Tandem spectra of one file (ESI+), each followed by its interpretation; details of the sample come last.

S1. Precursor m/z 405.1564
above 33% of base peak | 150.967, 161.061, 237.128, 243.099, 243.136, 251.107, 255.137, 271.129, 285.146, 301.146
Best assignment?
Precursor loses C6H10O5 to 243.099. Ion formula probably C21H25O8+. This scan alone may not settle the call. Elutes at 3.8 min.

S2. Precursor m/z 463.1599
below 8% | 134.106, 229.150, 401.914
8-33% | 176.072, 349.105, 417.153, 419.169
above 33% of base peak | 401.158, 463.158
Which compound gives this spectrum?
Tentative formulas, best first: C23H27O10+, score 0.45. Elutes at 3.8 min.

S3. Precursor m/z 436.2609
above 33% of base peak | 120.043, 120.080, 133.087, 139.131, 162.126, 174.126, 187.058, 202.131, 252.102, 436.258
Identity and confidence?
By mass alone: 174.126 C12H16N+, 120.080 C8H10N+. Commonly read as 120.080 (phenylalanine immonium), though other structures fit. Elutes at 4.0 min.

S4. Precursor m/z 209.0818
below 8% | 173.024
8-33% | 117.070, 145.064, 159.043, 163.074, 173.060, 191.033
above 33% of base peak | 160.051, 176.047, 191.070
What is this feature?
Precursor loses CH2O2 to 163.074, CH2O2 + H2O to 145.064. C11H13O4+; most likely C11H12O4 as [M+H]+. No structure assigned. Elutes at 4.0 min.

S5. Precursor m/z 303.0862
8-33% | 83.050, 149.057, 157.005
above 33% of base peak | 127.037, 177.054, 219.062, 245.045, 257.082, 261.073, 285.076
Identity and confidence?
Precursor loses C2H2O to 261.073. Composition C16H15O6+; not identified further. This scan alone may not settle the call. (p = 0.94). Elutes at 4.0 min.
Chance of each structure for C16H14O6 [M+H]+: COc1ccc(C=CC(=O)C2C(=O)C=C(C)OC2=O)cc1O, p=6% | CC(=O)Oc1cc(OC(C)=O)c2ccccc2c1OC(C)=O, p=4% | 6-acetyl-3,7,9-trihydroxy-8,9b-dimethyldibenzofuran-1-one, CC(=O)c1c(O)c(C)c(O)c2c1OC1=CC(O)=CC(=O)C12C, p=4% | other, p=86%

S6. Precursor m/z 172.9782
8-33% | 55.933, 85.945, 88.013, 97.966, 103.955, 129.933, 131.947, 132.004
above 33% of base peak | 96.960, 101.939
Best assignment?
Likely inorganic or metal-containing ion. (p = 0.80). Elutes at 4.0 min.

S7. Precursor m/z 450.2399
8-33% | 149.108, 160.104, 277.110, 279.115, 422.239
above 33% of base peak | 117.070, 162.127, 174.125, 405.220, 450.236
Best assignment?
Precursor loses CO to 422.239. Ion formula probably C26H32N3O4+. This scan alone may not settle the call. Elutes at 4.0 min.

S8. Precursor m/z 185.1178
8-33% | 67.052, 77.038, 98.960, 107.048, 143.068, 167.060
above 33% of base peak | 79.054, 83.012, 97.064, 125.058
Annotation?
Precursor loses C3H6 to 143.068. C10H17O3+; most likely C10H16O3 as [M+H]+. No structure assigned. (p = 0.86). Elutes at 4.1 min.

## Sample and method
Species: Aspergillus parvulus
Instrument: 6545 Q-TOF LC/MS
Run details: setting: agar plate screening; strain: IBT 22039; medium: malt extract autolysate agar
Study: Production of fungal quinones - problems and prospects MS data
